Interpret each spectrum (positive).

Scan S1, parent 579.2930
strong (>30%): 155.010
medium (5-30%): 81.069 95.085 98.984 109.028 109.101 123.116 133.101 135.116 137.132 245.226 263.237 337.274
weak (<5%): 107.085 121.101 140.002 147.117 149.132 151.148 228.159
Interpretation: Tentative composition C27H48O11P+. Likely class: Glycerophospholipids. RT = 12.8 min.
Annotated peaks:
  263.237 = C18H31O+
  245.226 = C18H29+
  155.010 = C3H8O5P+
  151.148 = C11H19+
  149.132 = C11H17+
  137.132 = C10H17+
  135.116 = C10H15+
  133.101 = C10H13+
  123.116 = C9H15+
  109.101 = C8H13+
  109.028 = C6H5O2+
  107.085 = C8H11+
  98.984 = H4O4P+
  95.085 = C7H11+
  81.069 = C6H9+

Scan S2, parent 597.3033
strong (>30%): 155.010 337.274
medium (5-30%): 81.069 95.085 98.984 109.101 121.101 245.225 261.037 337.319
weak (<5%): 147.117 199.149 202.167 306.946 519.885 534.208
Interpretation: The ion is C27H50O12P+. RT = 12.8 min

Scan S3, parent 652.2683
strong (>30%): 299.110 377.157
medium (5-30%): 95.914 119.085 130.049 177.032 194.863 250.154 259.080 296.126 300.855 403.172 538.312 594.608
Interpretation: By mass alone: 130.049 C5H8NO3+, 119.085 C9H11+. RT = 12.9 min

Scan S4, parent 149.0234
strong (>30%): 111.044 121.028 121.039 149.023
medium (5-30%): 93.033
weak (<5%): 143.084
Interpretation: The ion is C8H5O3+. RT = 13.0 min

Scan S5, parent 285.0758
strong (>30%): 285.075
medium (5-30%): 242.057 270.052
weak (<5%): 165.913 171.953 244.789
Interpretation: [M+H]+ of C16H12O5; a weak lead is Genkwanin, COc1cc(O)c2c(=O)cc(-c3ccc(O)cc3)oc2c1 or something close to it. RT = 13.0 min.
Annotated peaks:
  285.075 = C16H13O5+ precursor
  270.052 = C15H10O5+•
  242.057 = C14H10O4+•
Chance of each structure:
  Genkwanin, COc1cc(O)c2c(=O)cc(-c3ccc(O)cc3)oc2c1 as [M+H]+ 0.36
  2-(3-hydroxy-4-methoxyphenyl)chromenylium-5,7-diol, COc1ccc(-c2ccc3c(O)cc(O)cc3[o+]2)cc1O as [M]+ 0.08
  Obtusifolin, COc1c(O)c(C)cc2c1C(=O)c1c(O)cccc1C2=O as [M+H]+ 0.06
  Acacetin, COc1ccc(-c2cc(=O)c3c(O)cc(O)cc3o2)cc1 as [M+H]+ 0.04
  something else 0.46

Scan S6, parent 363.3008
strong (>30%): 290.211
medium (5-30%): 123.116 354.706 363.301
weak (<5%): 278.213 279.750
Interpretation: C22H39N2O2+; most likely C22H38N2O2 as [M+H]+. No structure assigned. RT = 13.1 min.
Annotated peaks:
  363.301 = C22H39N2O2+ precursor
  290.211 = C18H28NO2+ loss of C4H11N
  123.116 = C9H15+
Chance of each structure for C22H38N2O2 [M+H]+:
  CCOC(=O)C(CCN(CC)CC)(CCN(CC)CC)c1ccccc1 0.37
  something else 0.63

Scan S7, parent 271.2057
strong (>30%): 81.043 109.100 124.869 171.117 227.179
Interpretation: C19H27O+; most likely C19H26O as [M+H]+. No structure assigned. RT = 13.1 min.
Annotated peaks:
  227.179 = C17H23+ loss of C2H4O
  171.117 = C13H15+ loss of C6H12O
  109.100 = C8H13+ loss of C11H14O

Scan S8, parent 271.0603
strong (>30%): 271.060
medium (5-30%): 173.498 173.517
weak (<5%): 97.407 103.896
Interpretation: The ion is C15H11O5+. This scan alone may not settle the call. RT = 13.3 min

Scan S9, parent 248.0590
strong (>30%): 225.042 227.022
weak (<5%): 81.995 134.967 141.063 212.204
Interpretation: Reads as siloxane background ion. This scan alone may not settle the call. RT = 13.3 min

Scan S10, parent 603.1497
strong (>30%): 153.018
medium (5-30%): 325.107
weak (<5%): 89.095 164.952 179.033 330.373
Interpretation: Tentative composition C32H27O12+. RT = 13.4 min.
Annotated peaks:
  325.107 = C19H17O5+
  179.033 = C9H7O4+
  153.018 = C7H5O4+
  89.095 = C5H13O+

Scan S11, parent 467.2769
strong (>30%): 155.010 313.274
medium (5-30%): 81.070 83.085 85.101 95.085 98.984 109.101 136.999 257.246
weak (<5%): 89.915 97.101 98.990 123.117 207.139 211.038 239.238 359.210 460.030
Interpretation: Tentative composition C22H44O8P+. RT = 13.4 min.
Annotated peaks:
  155.010 = C3H8O5P+
  136.999 = C3H6O4P+
  123.117 = C9H15+
  109.101 = C8H13+
  98.984 = H4O4P+
  97.101 = C7H13+
  95.085 = C7H11+
  85.101 = C6H13+
  83.085 = C6H11+
  81.070 = C6H9+

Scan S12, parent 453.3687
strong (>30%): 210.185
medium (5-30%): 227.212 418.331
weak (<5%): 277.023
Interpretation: Tentative composition C26H49N2O4+. This scan alone may not settle the call. RT = 13.5 min.
Annotated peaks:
  418.331 = C26H44NO3+ loss of H2O + NH3
  210.185 = C13H24NO+

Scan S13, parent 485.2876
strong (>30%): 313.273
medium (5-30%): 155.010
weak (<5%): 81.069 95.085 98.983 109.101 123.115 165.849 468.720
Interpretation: Tentatively the lipid LPG 16:0 (C22H45O9P, [M+H]+). RT = 13.5 min.
Annotated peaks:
  313.273 = C19H37O3+ loss of C3H9O6P
  155.010 = C3H8O5P+

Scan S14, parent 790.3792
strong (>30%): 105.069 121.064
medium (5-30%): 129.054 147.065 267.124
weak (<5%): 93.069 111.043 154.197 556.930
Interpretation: Tentative composition C44H56NO12+. This ion alone may not settle the call. RT = 13.5 min.
Annotated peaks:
  147.065 = C6H11O4+
  129.054 = C6H9O3+
  121.064 = C8H9O+
  111.043 = C6H7O2+
  105.069 = C8H9+

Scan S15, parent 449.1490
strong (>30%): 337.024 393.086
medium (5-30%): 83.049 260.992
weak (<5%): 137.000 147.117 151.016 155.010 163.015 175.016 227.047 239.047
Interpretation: C19H31O8P2+; most likely C19H30O8P2 as [M+H]+. No structure assigned. RT = 13.6 min

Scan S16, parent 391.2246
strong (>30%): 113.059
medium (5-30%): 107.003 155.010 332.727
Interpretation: Tentative composition C19H36O6P+. RT = 13.6 min.
Annotated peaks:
  155.010 = C3H8O5P+
  113.059 = C6H9O2+

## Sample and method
Sample origin: Sorghum bicolor
Mass spectrometer: Orbitrap Fusion
Material: root
Method: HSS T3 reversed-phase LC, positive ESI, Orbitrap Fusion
Strain: accession PI29
Study: Sorghum Root Metabolomics
Repository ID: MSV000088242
